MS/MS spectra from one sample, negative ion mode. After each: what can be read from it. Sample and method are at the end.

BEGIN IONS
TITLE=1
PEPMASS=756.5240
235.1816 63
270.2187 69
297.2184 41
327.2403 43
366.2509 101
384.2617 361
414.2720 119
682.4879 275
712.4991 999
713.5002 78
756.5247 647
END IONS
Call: The ion is C37H70N7O9-.

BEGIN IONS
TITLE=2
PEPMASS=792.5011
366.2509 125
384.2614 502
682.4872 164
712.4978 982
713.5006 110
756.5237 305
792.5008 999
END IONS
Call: Likely formula C37H71N7O9 ([M+Cl]-, ion C37H71ClN7O9-). Another ion of the same compound would help confirm this.
Annotated peaks: 366.2509: C18H32N5O3- | 384.2614: C18H34N5O4- | 756.5237: C37H70N7O9- (loss of HCl) | 792.5008: precursor

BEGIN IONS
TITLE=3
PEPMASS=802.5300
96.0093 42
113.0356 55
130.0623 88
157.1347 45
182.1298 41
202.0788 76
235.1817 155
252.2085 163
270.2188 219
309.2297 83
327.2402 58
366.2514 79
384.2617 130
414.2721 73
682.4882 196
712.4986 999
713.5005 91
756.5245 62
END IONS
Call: Best ion formula, uncertain: C38H72N7O11-. A better scan would help confirm this.
Annotated peaks: 96.0093: C4H2NO2- | 113.0356: C4H5N2O2- | 130.0623: C4H8N3O2- | 157.1347: C8H17N2O- | 182.1298: C9H16N3O- | 235.1817: C14H23N2O- | 252.2085: C14H26N3O- | 270.2188: C14H28N3O2- | 309.2297: C16H29N4O2- | 327.2402: C16H31N4O3- | 366.2514: C18H32N5O3- | 384.2617: C18H34N5O4- | 414.2721: C19H36N5O5- | 682.4882: C34H64N7O7- (loss of C4H8O4) | 712.4986: C35H66N7O8- (loss of C3H6O3) | 756.5245: C37H70N7O9- (loss of CH2O2)

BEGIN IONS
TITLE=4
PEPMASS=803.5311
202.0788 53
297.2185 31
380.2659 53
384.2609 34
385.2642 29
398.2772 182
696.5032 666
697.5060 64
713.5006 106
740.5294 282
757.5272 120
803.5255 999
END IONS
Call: Best ion formula, uncertain: C38H72N7O11-. What was isolated is the M+1 isotope of that ion.

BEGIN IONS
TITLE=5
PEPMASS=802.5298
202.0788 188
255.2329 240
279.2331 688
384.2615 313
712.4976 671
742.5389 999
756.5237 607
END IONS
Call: Best ion formula, uncertain: C38H72N7O11-. A better scan would help confirm this.
Annotated peaks: 255.2329: C16H31O2- | 279.2331: C18H31O2- | 384.2615: C18H34N5O4- | 712.4976: C35H66N7O8- (loss of C3H6O3) | 756.5237: C37H70N7O9- (loss of CH2O2)

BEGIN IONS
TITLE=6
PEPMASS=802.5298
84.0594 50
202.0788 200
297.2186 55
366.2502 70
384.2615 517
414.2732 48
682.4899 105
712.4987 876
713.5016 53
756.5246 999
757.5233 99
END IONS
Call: Best ion formula, uncertain: C38H72N7O11-.
Annotated peaks: 297.2186: C16H29N2O3- | 384.2615: C18H34N5O4- | 682.4899: C36H66N4O8-• | 712.4987: C35H66N7O8- (loss of C3H6O3) | 756.5246: C37H70N7O9- (loss of CH2O2)

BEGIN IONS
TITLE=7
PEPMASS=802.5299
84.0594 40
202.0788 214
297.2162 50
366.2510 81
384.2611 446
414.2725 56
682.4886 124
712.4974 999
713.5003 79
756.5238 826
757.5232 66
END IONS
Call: Best ion formula, uncertain: C38H72N7O11-.
Annotated peaks: 366.2510: C18H32N5O3- | 414.2725: C19H36N5O5- | 712.4974: C35H66N7O8- (loss of C3H6O3) | 756.5238: C37H70N7O9- (loss of CH2O2)

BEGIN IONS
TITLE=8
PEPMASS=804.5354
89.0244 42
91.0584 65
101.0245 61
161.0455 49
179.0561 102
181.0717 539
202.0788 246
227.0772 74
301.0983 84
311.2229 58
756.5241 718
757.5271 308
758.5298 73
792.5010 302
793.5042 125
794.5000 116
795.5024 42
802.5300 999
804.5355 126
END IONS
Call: Best ion formula, uncertain: C38H72N7O11-. What was isolated is the M+2 isotope of that ion.

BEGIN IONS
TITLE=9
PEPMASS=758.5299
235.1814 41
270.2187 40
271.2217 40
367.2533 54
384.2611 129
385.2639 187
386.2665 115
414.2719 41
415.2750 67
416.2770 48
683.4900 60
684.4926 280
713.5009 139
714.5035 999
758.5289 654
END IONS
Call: Best ion formula, uncertain: C37H70N7O9-. What was isolated is the M+2 isotope of that ion.

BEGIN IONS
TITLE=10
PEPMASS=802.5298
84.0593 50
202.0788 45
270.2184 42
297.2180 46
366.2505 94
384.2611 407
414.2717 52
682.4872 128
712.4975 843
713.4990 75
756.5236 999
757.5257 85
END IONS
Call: Best ion formula, uncertain: C38H72N7O11-.
Annotated peaks: 270.2184: C14H28N3O2- | 297.2180: C16H29N2O3- | 712.4975: C35H66N7O8- (loss of C3H6O3) | 756.5236: C37H70N7O9- (loss of CH2O2)

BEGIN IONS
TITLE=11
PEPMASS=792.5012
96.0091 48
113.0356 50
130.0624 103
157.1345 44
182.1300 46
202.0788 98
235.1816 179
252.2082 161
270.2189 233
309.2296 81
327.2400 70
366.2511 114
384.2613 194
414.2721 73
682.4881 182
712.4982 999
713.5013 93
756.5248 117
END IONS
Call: Likely formula C37H71N7O9 ([M+Cl]-, ion C37H71ClN7O9-). Another ion of the same compound would help confirm this.
Annotated peaks: 96.0091: C4H2NO2- | 113.0356: C4H5N2O2- | 130.0624: C4H8N3O2- | 157.1345: C8H17N2O- | 182.1300: C9H16N3O- | 235.1816: C14H23N2O- | 252.2082: C14H26N3O- | 270.2189: C14H28N3O2- | 309.2296: C16H29N4O2- | 327.2400: C16H31N4O3- | 366.2511: C18H32N5O3- | 414.2721: C19H36N5O5- | 756.5248: C37H70N7O9- (loss of HCl)

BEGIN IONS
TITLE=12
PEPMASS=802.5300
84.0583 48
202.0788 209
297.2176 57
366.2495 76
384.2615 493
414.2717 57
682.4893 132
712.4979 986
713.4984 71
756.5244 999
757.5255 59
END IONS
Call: Best ion formula, uncertain: C38H72N7O11-.
Annotated peaks: 297.2176: C16H29N2O3- | 366.2495: C17H36NO7- | 384.2615: C18H34N5O4- | 682.4893: C36H66N4O8-• | 712.4979: C35H66N7O8- (loss of C3H6O3) | 756.5244: C37H70N7O9- (loss of CH2O2)

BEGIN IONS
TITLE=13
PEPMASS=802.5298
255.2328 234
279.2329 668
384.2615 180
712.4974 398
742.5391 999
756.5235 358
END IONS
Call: Best ion formula, uncertain: C38H72N7O11-. A better scan would help confirm this.
Annotated peaks: 255.2328: C16H31O2- | 279.2329: C18H31O2- | 384.2615: C18H34N5O4- | 712.4974: C35H66N7O8- (loss of C3H6O3) | 756.5235: C37H70N7O9- (loss of CH2O2)

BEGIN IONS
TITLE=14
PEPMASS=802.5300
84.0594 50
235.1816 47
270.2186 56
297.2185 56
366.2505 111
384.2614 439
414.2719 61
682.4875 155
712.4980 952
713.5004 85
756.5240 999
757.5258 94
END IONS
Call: Best ion formula, uncertain: C38H72N7O11-.
Annotated peaks: 235.1816: C14H23N2O- | 270.2186: C14H28N3O2- | 297.2185: C16H29N2O3- | 712.4980: C35H66N7O8- (loss of C3H6O3) | 756.5240: C37H70N7O9- (loss of CH2O2)

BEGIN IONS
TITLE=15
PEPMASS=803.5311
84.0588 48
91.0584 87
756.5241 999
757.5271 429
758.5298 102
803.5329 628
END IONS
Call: Best ion formula, uncertain: C38H72N7O11-. What was isolated is the M+1 isotope of that ion.
